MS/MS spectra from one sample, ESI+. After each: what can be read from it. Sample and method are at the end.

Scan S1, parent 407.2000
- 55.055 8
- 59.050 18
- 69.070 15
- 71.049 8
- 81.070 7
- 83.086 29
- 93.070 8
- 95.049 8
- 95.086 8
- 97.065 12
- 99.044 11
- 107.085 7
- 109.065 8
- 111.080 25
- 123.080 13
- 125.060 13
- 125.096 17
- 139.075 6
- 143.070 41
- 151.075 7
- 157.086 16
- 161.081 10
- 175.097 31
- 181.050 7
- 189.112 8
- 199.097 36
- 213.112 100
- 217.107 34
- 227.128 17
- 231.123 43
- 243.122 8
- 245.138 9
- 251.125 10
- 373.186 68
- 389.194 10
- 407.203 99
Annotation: Fragments with one fitting formula: 107.085 C8H11+, 95.086 C7H11+, 93.070 C7H9+, 83.086 C6H11+, 81.070 C6H9+, 71.049 C4H7O+, 69.070 C5H9+, 59.050 C3H7O+, 55.055 C4H7+. Observed at 2.6 min.

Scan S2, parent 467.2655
- 58.042 6
- 73.029 22 (C3H5O2+)
- 80.055 16
- 81.070 9 (C6H9+)
- 87.044 13 (C4H7O2+)
- 89.060 72 (C4H9O2+)
- 93.070 4 (C7H9+)
- 95.049 5 (C6H7O+)
- 95.086 9 (C7H11+)
- 97.065 5 (C6H9O+)
- 99.044 11 (C5H7O2+)
- 102.068 12
- 107.085 6 (C8H11+)
- 109.065 6 (C7H9O+)
- 121.065 5 (C8H9O+)
- 123.042 5 (C5H8NaO2+)
- 123.080 11
- 124.081 7
- 125.096 12
- 127.075 5 (C7H11O2+)
- 133.086 37 (C6H13O3+)
- 140.069 5
- 165.090 8 (C10H13O2+)
- 177.113 11 (C8H17O4+)
- 189.112 8 (C9H17O4+)
- 227.127 6
- 245.139 15 (C12H21O5+)
- 251.089 12 (C11H16NaO5+)
- 251.125 21 (C12H20NaO4+)
- 265.142 5 (C13H22NaO4+)
- 309.165 15 (C15H26NaO5+)
- 351.178 17 (C17H28NaO6+)
- 409.221 6
- 447.345 6
- 449.254 9 (C23H38NaO7+ (loss of H2O))
- 467.265 100 (precursor)
Annotation: Best ion formula, uncertain: C23H40NaO8+. Observed at 2.6 min.

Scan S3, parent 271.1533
- 57.034 6 (C3H5O+)
- 67.055 10 (C5H7+)
- 69.070 4 (C5H9+)
- 71.049 6 (C4H7O+)
- 79.054 4
- 81.070 14 (C6H9+)
- 83.049 5 (C5H7O+)
- 91.054 12 (C7H7+)
- 93.070 11 (C7H9+)
- 95.086 5 (C7H11+)
- 99.044 5 (C5H7O2+)
- 99.080 12 (C6H11O+)
- 105.070 10 (C8H9+)
- 107.086 15 (C8H11+)
- 109.065 6 (C7H9O+)
- 109.101 25 (C8H13+)
- 111.080 3
- 119.086 4
- 121.101 4
- 123.080 7
- 123.117 7 (C9H15+)
- 127.075 7 (C7H11O2+)
- 127.112 5 (C8H15O+)
- 133.101 48 (C10H13+)
- 134.105 5
- 139.075 26 (C8H11O2+)
- 149.096 8 (C10H13O+)
- 151.076 14 (C9H11O2+)
- 151.112 32 (C10H15O+)
- 152.115 4
- 169.122 6 (C10H17O2+)
- 184.105 4
- 219.138 18
- 237.149 100
- 253.143 9 (C14H21O4+ (loss of H2O))
- 271.154 19 (precursor)
Annotation: Best ion formula, uncertain: C14H23O5+. A better scan would help confirm this. Observed at 2.5 min.

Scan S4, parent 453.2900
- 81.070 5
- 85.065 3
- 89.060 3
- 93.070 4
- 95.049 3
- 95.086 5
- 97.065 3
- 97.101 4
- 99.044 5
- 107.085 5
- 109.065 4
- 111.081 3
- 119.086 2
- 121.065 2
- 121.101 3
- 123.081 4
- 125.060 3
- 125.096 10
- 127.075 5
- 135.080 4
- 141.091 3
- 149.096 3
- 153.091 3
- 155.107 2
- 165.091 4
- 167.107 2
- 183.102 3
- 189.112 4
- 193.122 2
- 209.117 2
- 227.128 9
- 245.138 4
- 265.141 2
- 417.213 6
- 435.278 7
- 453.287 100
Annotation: Neutral losses: H2O to 435.278. Fragments with one fitting formula: 119.086 C9H11+, 107.085 C8H11+, 97.101 C7H13+, 95.086 C7H11+, 93.070 C7H9+, 89.060 C4H9O2+, 81.070 C6H9+. Commonly read as 89.060 (polyethylene glycol unit), though other structures fit. Ranked ion formulas (unconfirmed): C23H41N4O3S+ (95% of fragment height). Observed at 2.6 min.

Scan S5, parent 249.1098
- 59.050 1 (C3H7O+)
- 71.050 1 (C4H7O+)
- 81.070 1 (C6H9+)
- 85.065 1 (C5H9O+)
- 93.070 1 (C7H9+)
- 95.049 1 (C6H7O+)
- 95.086 1 (C7H11+)
- 99.044 1 (C5H7O2+)
- 105.070 1 (C8H9+)
- 107.086 1 (C8H11+)
- 109.065 2 (C7H9O+)
- 109.101 1 (C8H13+)
- 111.080 1 (C7H11O+)
- 119.086 1 (C9H11+)
- 121.065 1 (C8H9O+)
- 121.101 1
- 123.080 1
- 131.086 1 (C10H11+)
- 133.101 1 (C10H13+)
- 135.081 1 (C9H11O+)
- 145.101 1 (C11H13+)
- 147.081 1 (C10H11O+)
- 147.117 1 (C11H15+)
- 149.096 1 (C10H13O+)
- 161.096 1 (C11H13O+ (loss of CH5NaO3))
- 163.112 1 (C11H15O+ (loss of CH3NaO3))
- 165.055 1 (C9H9O3+ (loss of C3H9NaO))
- 171.117 1
- 189.092 1 (C12H13O2+ (loss of H5NaO2))
- 189.128 1
- 191.106 1 (C12H15O2+ (loss of H3NaO2))
- 204.138 1
- 213.128 1
- 231.102 1
- 231.139 1
- 249.110 100 (precursor)
Annotation: Ion C12H18NaO4+, likely [M+Na]+ of C12H18O4; structure open. Observed at 2.6 min.

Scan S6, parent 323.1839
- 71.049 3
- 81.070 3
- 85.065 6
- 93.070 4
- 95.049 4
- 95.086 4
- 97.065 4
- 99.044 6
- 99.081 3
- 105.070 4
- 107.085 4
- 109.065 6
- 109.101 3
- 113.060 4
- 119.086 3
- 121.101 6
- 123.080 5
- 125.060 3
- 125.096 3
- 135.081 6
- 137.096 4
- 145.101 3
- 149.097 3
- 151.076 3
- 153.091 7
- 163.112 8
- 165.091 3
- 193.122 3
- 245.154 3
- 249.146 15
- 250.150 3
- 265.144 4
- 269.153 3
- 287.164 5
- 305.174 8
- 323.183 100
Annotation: Neutral losses: H2O to 305.174, 2 H2O to 287.164, 3 H2O to 269.153. Fragments with one fitting formula: 149.097 C10H13O+, 145.101 C11H13+, 119.086 C9H11+, 109.101 C8H13+, 107.085 C8H11+, 105.070 C8H9+, 95.086 C7H11+, 93.070 C7H9+, 81.070 C6H9+, 71.049 C4H7O+. Ranked ion formulas (unconfirmed): C16H28NaO5+ (100% of fragment height). Observed at 2.6 min.

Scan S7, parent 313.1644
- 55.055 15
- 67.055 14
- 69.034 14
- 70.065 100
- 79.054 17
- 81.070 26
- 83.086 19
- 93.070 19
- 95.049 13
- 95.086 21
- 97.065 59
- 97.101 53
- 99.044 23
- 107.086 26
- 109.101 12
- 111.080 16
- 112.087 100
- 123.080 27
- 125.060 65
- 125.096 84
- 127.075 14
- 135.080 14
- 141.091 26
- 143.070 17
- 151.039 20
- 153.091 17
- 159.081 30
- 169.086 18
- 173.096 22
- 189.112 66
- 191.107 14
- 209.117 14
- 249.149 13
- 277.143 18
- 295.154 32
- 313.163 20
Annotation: Neutral losses: H2O to 295.154, 2 H2O to 277.143, CH2O2 + H2O to 249.149. Fragments with one fitting formula: 109.101 C8H13+, 107.086 C8H11+, 97.101 C7H13+, 95.086 C7H11+, 93.070 C7H9+, 83.086 C6H11+, 81.070 C6H9+, 79.054 C6H7+, 70.065 C4H8N+, 67.055 C5H7+, 55.055 C4H7+. Commonly read as 70.065 (proline immonium), though other structures fit. Observed at 2.6 min.

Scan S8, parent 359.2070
- 55.055 22 (C4H7+)
- 59.050 51 (C3H7O+)
- 69.070 38 (C5H9+)
- 71.049 37 (C4H7O+)
- 79.054 19 (C6H7+)
- 81.070 23 (C6H9+)
- 83.049 15 (C5H7O+)
- 83.086 35 (C6H11+)
- 85.065 19 (C5H9O+)
- 93.070 20 (C7H9+)
- 95.049 19 (C6H7O+)
- 95.086 20 (C7H11+)
- 97.065 28 (C6H9O+)
- 97.101 56 (C7H13+)
- 99.044 47 (C5H7O2+)
- 101.060 17 (C5H9O2+)
- 107.086 57 (C8H11+)
- 109.065 25 (C7H9O+)
- 111.081 23 (C7H11O+)
- 123.081 23
- 125.060 27 (C7H9O2+)
- 125.096 100
- 127.075 20 (C7H11O2+)
- 135.080 17 (C9H11O+)
- 143.070 50 (C7H11O3+)
- 143.107 55 (C8H15O2+)
- 153.091 18 (C9H13O2+)
- 155.107 19 (C9H15O2+)
- 163.075 25 (C10H11O2+)
- 165.091 16 (C10H13O2+)
- 189.112 28 (C9H17O4+)
- 245.138 60 (C12H21O5+)
- 305.175 18 (C18H25O4+ (loss of 3 H2O))
- 307.189 20
- 325.201 17
- 359.209 16 (precursor)
Annotation: Ion C18H31O7+, likely [M+H]+ of C18H30O7; structure open. A better scan would help confirm this. Observed at 2.6 min.

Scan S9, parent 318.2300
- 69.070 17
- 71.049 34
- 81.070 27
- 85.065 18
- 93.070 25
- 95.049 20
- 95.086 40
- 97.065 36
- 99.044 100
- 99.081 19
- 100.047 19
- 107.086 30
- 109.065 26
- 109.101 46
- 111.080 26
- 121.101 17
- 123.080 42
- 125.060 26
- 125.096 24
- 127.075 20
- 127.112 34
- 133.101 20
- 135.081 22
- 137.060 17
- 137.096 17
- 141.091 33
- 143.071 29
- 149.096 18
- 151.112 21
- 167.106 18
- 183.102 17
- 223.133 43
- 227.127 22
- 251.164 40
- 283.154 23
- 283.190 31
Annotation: Fragments with one fitting formula: 109.101 C8H13+, 107.086 C8H11+, 95.086 C7H11+, 93.070 C7H9+, 81.070 C6H9+, 69.070 C5H9+. Observed at 2.6 min.

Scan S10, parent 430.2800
- 71.049 31 (C4H7O+)
- 81.070 38 (C6H9+)
- 83.086 24 (C6H11+)
- 93.070 33 (C7H9+)
- 95.049 32 (C6H7O+)
- 95.086 47 (C7H11+)
- 97.065 25 (C6H9O+)
- 97.101 58 (C7H13+)
- 99.044 100 (C5H7O2+)
- 107.086 47 (C8H11+)
- 109.065 63 (C7H9O+)
- 109.101 28 (C8H13+)
- 111.080 26 (C7H11O+)
- 119.086 25 (C9H11+)
- 121.101 26
- 123.080 89
- 125.060 32 (C7H9O2+)
- 125.096 95
- 127.075 63 (C7H11O2+)
- 135.081 28 (C9H11O+)
- 137.096 27 (C9H13O+)
- 139.076 25 (C8H11O2+)
- 141.091 25 (C8H13O2+)
- 149.096 24 (C10H13O+)
- 151.076 46 (C9H11O2+)
- 153.091 37 (C9H13O2+)
- 155.107 30 (C9H15O2+)
- 165.091 51 (C10H13O2+)
- 167.107 28 (C10H15O2+)
- 183.102 51 (C10H15O3+)
- 189.112 46 (C9H17O4+)
- 209.117 32 (C12H17O3+)
- 227.128 33 (C12H19O4+)
- 287.149 29 (C14H23O6+)
- 349.201 44 (C20H29O5+ (loss of C2H11NO2))
- 377.234 33 (C22H33O5+ (loss of 2 H2O + NH3))
Annotation: Ion C22H40NO7+, likely [M+NH4]+ of C22H36O7; structure open. Observed at 2.6 min.

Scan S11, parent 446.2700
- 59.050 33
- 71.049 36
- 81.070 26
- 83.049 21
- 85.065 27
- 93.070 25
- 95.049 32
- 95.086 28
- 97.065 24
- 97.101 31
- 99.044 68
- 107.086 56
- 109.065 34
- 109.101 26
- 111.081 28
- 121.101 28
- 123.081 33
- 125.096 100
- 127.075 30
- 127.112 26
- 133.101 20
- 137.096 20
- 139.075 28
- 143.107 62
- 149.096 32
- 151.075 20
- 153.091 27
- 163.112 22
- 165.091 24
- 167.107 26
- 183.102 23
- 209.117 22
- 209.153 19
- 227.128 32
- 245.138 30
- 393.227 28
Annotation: Fragments with one fitting formula: 133.101 C10H13+, 109.101 C8H13+, 107.086 C8H11+, 97.101 C7H13+, 95.086 C7H11+, 93.070 C7H9+, 81.070 C6H9+, 71.049 C4H7O+, 59.050 C3H7O+. Ranked ion formulas (unconfirmed): C26H40NO3S+ (95% of fragment height). Observed at 2.6 min.

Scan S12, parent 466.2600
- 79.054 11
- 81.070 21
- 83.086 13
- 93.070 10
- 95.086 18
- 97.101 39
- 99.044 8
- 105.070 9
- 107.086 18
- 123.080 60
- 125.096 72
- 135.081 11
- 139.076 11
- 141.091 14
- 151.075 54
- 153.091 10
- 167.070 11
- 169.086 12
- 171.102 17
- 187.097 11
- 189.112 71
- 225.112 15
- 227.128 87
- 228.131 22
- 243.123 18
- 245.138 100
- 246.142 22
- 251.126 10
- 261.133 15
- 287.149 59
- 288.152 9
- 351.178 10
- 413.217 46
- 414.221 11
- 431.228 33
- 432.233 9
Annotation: Fragments with one fitting formula: 107.086 C8H11+, 105.070 C8H9+, 97.101 C7H13+, 95.086 C7H11+, 93.070 C7H9+, 83.086 C6H11+, 81.070 C6H9+, 79.054 C6H7+. Observed at 2.6 min.

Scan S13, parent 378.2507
- 55.055 9 (C4H7+)
- 59.050 100 (C3H7O+)
- 60.053 3
- 69.070 6 (C5H9+)
- 71.049 4
- 79.054 4
- 81.070 4 (C6H9+)
- 83.049 9 (C5H7O+)
- 83.086 11 (C6H11+)
- 85.065 4
- 93.070 4 (C7H9+)
- 95.086 4 (C7H11+)
- 97.065 4 (C6H9O+)
- 97.101 7 (C7H13+)
- 99.044 7 (C5H7O2+)
- 101.060 9 (C5H9O2+)
- 107.086 7 (C8H11+)
- 109.065 5 (C7H9O+)
- 111.081 7 (C7H11O+)
- 123.080 4
- 125.060 5 (C7H9O2+)
- 125.096 12
- 143.070 10 (C7H11O3+)
- 143.107 3
- 153.091 3
- 175.097 4 (C8H15O4+)
- 189.112 4 (C9H17O4+)
- 209.117 4
- 217.107 5 (C10H17O5+)
- 217.142 4
- 227.128 3
- 231.122 5 (C11H19O5+)
- 245.138 5 (C12H21O5+)
- 359.207 7
Annotation: Ion C18H36NO7+, likely [M+NH4]+ of C18H32O7; structure open. Observed at 2.6 min.

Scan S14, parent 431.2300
- 55.055 18 (C4H7+)
- 71.049 17 (C4H7O+)
- 79.054 16 (C6H7+)
- 81.070 41 (C6H9+)
- 83.086 24 (C6H11+)
- 93.070 19 (C7H9+)
- 95.049 20 (C6H7O+)
- 95.086 39 (C7H11+)
- 97.101 65 (C7H13+)
- 99.044 48 (C5H7O2+)
- 105.070 15 (C8H9+)
- 107.086 37 (C8H11+)
- 109.065 23 (C7H9O+)
- 109.101 14 (C8H13+)
- 123.080 89
- 125.060 16 (C7H9O2+)
- 125.096 100
- 127.075 31 (C7H11O2+)
- 135.080 17 (C9H11O+)
- 139.075 16 (C8H11O2+)
- 141.091 16 (C8H13O2+)
- 143.107 17 (C8H15O2+)
- 151.076 54 (C9H11O2+)
- 153.091 19 (C9H13O2+)
- 155.107 15 (C9H15O2+)
- 165.091 20 (C10H13O2+)
- 169.086 15 (C9H13O3+)
- 171.101 15 (C9H15O3+)
- 183.102 19 (C10H15O3+)
- 183.138 18 (C11H19O2+)
- 189.112 59 (C9H17O4+)
- 209.117 49 (C12H17O3+)
- 227.128 37 (C12H19O4+)
- 245.137 25 (C12H21O5+)
- 287.148 45 (C14H23O6+)
- 377.233 15
Annotation: Ion C21H35O9+, likely [M+H]+ of C21H34O9; structure open. A better scan would help confirm this. Observed at 2.6 min.

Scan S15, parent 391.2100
- 55.055 5 (C4H7+)
- 59.050 28 (C3H7O+)
- 71.049 5 (C4H7O+)
- 81.070 5 (C6H9+)
- 83.049 5 (C5H7O+)
- 83.086 5 (C6H11+)
- 93.070 5 (C7H9+)
- 95.049 6 (C6H7O+)
- 95.086 5 (C7H11+)
- 97.065 5 (C6H9O+)
- 97.101 5 (C7H13+)
- 99.044 9 (C5H7O2+)
- 101.060 5 (C5H9O2+)
- 107.086 8 (C8H11+)
- 109.065 7 (C7H9O+)
- 111.044 4 (C6H7O2+)
- 111.080 6 (C7H11O+)
- 121.101 4
- 123.081 8
- 125.096 14
- 127.075 5 (C7H11O2+)
- 139.075 4 (C8H11O2+)
- 141.091 5 (C8H13O2+)
- 143.070 5 (C7H11O3+)
- 149.023 18 (C8H5O3+)
- 149.096 4 (C10H13O+)
- 151.075 4 (C9H11O2+)
- 153.091 5 (C9H13O2+)
- 189.113 8 (C9H17O4+)
- 213.112 9 (C11H17O4+)
- 227.127 7 (C12H19O4+)
- 245.138 7 (C12H21O5+)
- 251.125 5
- 258.135 5
- 373.198 11
- 391.211 100 (precursor)
Annotation: Best ion formula, uncertain: C22H31O6+. A better scan would help confirm this. Observed at 2.6 min.

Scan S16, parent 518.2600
- 71.049 13 (C4H7O+)
- 81.070 6 (C6H9+)
- 85.065 5 (C5H9O+)
- 93.070 5 (C7H9+)
- 95.049 7 (C6H7O+)
- 95.086 6 (C7H11+)
- 97.065 6 (C6H9O+)
- 99.044 11 (C5H7O2+)
- 107.086 8 (C8H11+)
- 109.065 7 (C7H9O+)
- 109.101 4
- 111.081 4
- 113.060 6 (C6H9O2+)
- 121.065 4 (C8H9O+)
- 121.101 4
- 123.081 7
- 125.096 11
- 127.075 17 (C7H11O2+)
- 131.070 9 (C6H11O3+)
- 133.101 5 (C10H13+)
- 135.080 5 (C9H11O+)
- 137.096 5 (C9H13O+)
- 141.091 4
- 143.107 4 (C8H15O2+)
- 145.086 100 (C7H13O3+)
- 146.090 7
- 149.096 6 (C10H13O+)
- 151.076 4
- 153.091 6 (C9H13O2+)
- 155.107 5 (C9H15O2+)
- 165.091 5 (C10H13O2+)
- 167.070 4
- 167.107 4 (C10H15O2+)
- 183.102 4
- 191.091 8 (C8H15O5+)
- 447.348 5
Annotation: Ion C24H40NO11+, likely [M+NH4]+ of C24H36O11; structure open. A better scan would help confirm this. Observed at 2.6 min.

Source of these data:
Organism or sample type: Homo sapiens
Instrument: Q Exactive
Method: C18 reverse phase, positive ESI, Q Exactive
Extract: ethanol-water (9:1)
Time: day 3
Material: oral cavity swab
